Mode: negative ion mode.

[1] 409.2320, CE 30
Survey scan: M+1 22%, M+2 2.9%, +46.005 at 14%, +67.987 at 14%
88.0403(657) "C3H6NO2-"
159.0776(94) "C6H11N2O3-"
212.2016(48) "C13H26NO- loss of C6H8NNaO5"
237.1737(57)
252.1966(679) "C15H26NO2- loss of C4H8NNaO4"
269.1635(46)
297.2544(190) "C17H33N2O2- loss of C2HNaO4"
341.2443(1000) "C18H33N2O4- loss of CHNaO2"
342.2480(58)
409.2312(277) "C19H34N2NaO6- (precursor)"
Result: Ion C19H34N2NaO6-, likely [M-H+HCOONa]- of C18H34N2O4; structure open. This ion alone may not settle the call. Eluted at 13.0 min.

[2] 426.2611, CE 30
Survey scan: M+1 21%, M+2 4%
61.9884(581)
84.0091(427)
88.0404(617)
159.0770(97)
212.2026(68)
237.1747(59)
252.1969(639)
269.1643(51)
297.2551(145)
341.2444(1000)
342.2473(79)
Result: Candidate ion formulas, none certain: C21H36N3O6- (72% of fragment height). Assuming C21H36N3O6-: fragments: 341.2444 C18H33N2O4-, 297.2551 C17H33N2O2-, 252.1969 C15H26NO2-, 212.2026 C13H26NO-, 159.0770 C6H11N2O3-, 88.0404 C3H6NO2-, 84.0091 C3H2NO2-. Eluted at 13.0 min.

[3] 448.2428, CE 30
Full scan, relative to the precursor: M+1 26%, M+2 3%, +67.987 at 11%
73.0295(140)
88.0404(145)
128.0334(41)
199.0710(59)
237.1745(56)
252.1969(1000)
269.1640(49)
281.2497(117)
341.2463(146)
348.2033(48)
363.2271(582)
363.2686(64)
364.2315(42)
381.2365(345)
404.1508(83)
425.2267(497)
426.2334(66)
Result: Unknown. Eluted at 13.0 min.

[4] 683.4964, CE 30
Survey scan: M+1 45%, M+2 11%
88.0403(485) "C3H6NO2-"
159.0771(71) "C6H11N2O3-"
212.2023(43) "C13H26NO-"
237.1735(41)
252.1967(475) "C15H26NO2-"
269.1632(50)
297.2545(121) "C17H33N2O2-"
341.2441(1000) "C18H33N2O4-"
342.2484(77)
Result: Ion formula probably C36H67N4O8-. This ion alone may not settle the call. Eluted at 13.0 min.

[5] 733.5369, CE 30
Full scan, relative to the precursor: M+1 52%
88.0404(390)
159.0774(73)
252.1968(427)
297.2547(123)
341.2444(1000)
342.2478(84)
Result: Unassigned. Eluted at 13.0 min.

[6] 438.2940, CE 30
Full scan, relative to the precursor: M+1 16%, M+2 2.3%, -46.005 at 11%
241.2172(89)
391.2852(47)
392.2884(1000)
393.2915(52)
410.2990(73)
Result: Composition C25H41O6-; not identified further. The selected precursor is its M+1 isotope peak. Eluted at 13.0 min.

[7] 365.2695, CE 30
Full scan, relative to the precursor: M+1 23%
67.9287(118)
347.2590(1000) "C22H35O3- loss of H2O"
365.2694(802) "C22H37O4- (precursor)"
Result: Ion C22H37O4-, likely [M-H]- of C22H38O4; structure open. Likely class: Fatty Acyls. This scan alone may not settle the call. Eluted at 13.0 min.

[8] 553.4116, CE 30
132.0765(15)
445.4080(20)
455.3886(19) "C31H51O2- loss of CH6O5"
463.3597(17) "C32H47O2- loss of H10O5"
471.3861(34)
481.3698(43) "C32H49O3- loss of H8O4"
499.3782(42) "C32H51O4- loss of 3 H2O"
507.4052(33) "C31H55O5- loss of CH2O2"
509.4291(16)
517.3934(36)
535.3990(76) "C32H55O6- loss of H2O"
553.4107(1000) "C32H57O7- (precursor)"
Result: Ion formula probably C32H57O7-. The spectrum may be mixed. Eluted at 13.1 min.

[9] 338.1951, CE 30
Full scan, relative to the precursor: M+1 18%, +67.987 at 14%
88.0403(1000) "C3H6NO2-"
226.2176(93) "C14H28NO- loss of C2HNaO4"
270.2072(618) "C15H28NO3- loss of CHNaO2"
338.1947(271) "C16H29NNaO5- (precursor)"
Result: Tentatively N-Dodecanoyl-N-methylglycine, CCCCCCCCCCCC(=O)N(C)CC(=O)O or a related isomer (C15H29NO3, [M-H+HCOONa]-). This ion alone may not settle the call. Eluted at 13.2 min.

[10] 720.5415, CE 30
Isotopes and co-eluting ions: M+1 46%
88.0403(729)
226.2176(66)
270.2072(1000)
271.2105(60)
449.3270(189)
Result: Candidate ion formulas, none certain: C42H74NO8- (88% of fragment height). The first would be C42H75NO8 as [M-H]-. Assuming C42H74NO8-: main product ions: 449.3270 C27H45O5-, 270.2072 C15H28NO3-, 226.2176 C14H28NO-, 88.0403 C3H6NO2-. Eluted at 13.3 min.

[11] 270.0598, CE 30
88.0404(1000) "C3H6NO2- loss of C12H6S"
226.2177(84)
Result: Tentatively metiazinic acid, CN1c2ccccc2Sc2ccc(CC(=O)O)cc21 or a related isomer (C15H13NO2S, [M-H]-). Eluted at 13.3 min.
Chance of each structure for C15H13NO2S [M-H]-: 0.48 metiazinic acid, CN1c2ccccc2Sc2ccc(CC(=O)O)cc21; 0.52 not listed

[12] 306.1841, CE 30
88.0404(1000) "C3H6NO2-"
226.2181(83) "C14H28NO- loss of CHClO2"
270.2075(953) "C15H28NO3- loss of HCl"
270.2366(42)
271.2114(64)
Result: Ion formula probably C15H29ClNO3-. Eluted at 13.3 min.
Chance of each structure for C15H29NO3 [M+Cl]-: 0.30 2-(dodecanoylamino)propanoic acid, CCCCCCCCCCCC(=O)NC(C)C(=O)O; 0.21 N-Dodecanoyl-N-methylglycine, CCCCCCCCCCCC(=O)N(C)CC(=O)O; 0.49 not listed

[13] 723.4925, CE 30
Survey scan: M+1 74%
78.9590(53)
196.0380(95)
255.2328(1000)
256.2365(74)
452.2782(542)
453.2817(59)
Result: Candidate ion formulas, none certain: C36H72N2O10P- (89% of fragment height); C38H67N4O9- (83% of fragment height). Eluted at 13.3 min.

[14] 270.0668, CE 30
88.0404(1000) "C3H6NO2- loss of C6H6N4OS"
226.2177(87)
Result: Ion formula probably C9H12N5O3S-. The spectrum may be mixed. Eluted at 13.3 min.

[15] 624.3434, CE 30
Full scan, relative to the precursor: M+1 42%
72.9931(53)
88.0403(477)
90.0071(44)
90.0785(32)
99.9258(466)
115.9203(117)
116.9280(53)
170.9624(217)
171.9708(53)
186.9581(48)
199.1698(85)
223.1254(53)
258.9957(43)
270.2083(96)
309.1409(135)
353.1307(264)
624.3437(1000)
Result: Unassigned. Eluted at 13.4 min.

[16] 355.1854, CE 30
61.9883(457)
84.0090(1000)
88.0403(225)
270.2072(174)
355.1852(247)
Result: No annotation. The spectrum may be mixed. Eluted at 13.4 min.

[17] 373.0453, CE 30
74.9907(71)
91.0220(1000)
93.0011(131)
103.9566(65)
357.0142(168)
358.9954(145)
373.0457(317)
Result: Candidate ion formulas, none certain: C11H17O12S- (61% of fragment height). Eluted at 13.4 min.

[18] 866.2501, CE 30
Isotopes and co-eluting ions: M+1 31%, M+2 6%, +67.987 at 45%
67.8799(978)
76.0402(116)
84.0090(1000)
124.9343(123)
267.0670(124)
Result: Unassigned. Eluted at 13.6 min.

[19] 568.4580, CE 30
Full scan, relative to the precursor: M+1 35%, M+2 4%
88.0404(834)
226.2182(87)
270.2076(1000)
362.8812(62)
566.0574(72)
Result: Candidate ion formulas, none certain: C33H62NO6- (81% of fragment height). Assuming C33H62NO6-: peaks explained: 270.2076 C15H28NO3-, 226.2182 C14H28NO-, 88.0404 C3H6NO2-. Eluted at 13.6 min.

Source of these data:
Acquired on: Thermo Scientific Q Exactive Plus
